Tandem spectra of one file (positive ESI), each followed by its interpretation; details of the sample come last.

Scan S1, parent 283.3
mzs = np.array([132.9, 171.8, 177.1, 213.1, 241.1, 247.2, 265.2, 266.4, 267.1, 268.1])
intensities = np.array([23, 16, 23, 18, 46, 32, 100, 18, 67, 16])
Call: Tentative composition C18H35O2+. The call may need more than this one scan. Elutes at 19.8 min. Collision energy 35.

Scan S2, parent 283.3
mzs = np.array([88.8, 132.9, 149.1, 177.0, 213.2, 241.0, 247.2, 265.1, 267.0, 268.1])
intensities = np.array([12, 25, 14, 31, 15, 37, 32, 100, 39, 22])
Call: Tentative composition C18H35O2+. The call may need more than this one scan. Elutes at 19.9 min. Collision energy 35.

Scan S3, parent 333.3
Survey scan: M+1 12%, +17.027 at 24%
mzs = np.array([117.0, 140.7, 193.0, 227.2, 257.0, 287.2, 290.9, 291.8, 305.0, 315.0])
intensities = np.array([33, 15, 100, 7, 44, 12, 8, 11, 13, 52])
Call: Tentative composition C19H41O4+. The call may need more than this one scan. Elutes at 19.9 min. Collision energy 35.

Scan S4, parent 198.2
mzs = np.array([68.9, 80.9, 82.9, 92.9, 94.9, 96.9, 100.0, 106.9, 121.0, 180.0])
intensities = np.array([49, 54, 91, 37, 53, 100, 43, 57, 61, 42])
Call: Tentative composition C12H24NO+. The call may need more than this one scan. Elutes at 20.0 min. Collision energy 35.

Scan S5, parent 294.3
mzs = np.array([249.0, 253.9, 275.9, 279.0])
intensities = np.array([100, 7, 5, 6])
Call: Tentative composition C15H36NO4+. The call may need more than this one scan. Elutes at 20.2 min. Collision energy 35.

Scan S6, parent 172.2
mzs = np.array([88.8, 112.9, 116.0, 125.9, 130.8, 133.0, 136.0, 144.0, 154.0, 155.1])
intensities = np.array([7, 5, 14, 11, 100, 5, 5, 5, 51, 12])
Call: Tentative composition C10H22NO+. The call may need more than this one scan. Elutes at 20.2 min. Collision energy 35.

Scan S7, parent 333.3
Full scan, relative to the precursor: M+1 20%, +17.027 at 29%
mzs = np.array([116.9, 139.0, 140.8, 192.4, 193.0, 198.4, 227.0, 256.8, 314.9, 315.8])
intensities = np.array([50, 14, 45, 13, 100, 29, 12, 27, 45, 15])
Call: Tentative composition C19H41O4+. The call may need more than this one scan. Elutes at 20.3 min. Collision energy 35.

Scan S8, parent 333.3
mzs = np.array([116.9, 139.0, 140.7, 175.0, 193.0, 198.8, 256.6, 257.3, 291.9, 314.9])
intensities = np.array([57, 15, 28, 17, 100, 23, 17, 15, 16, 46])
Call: Tentative composition C19H41O4+. The call may need more than this one scan. Elutes at 20.4 min. Collision energy 35.

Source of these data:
Mass spectrometer: LTQ-FT (Thermo Fisher Scientific)
Sample metadata: blank injection
Title: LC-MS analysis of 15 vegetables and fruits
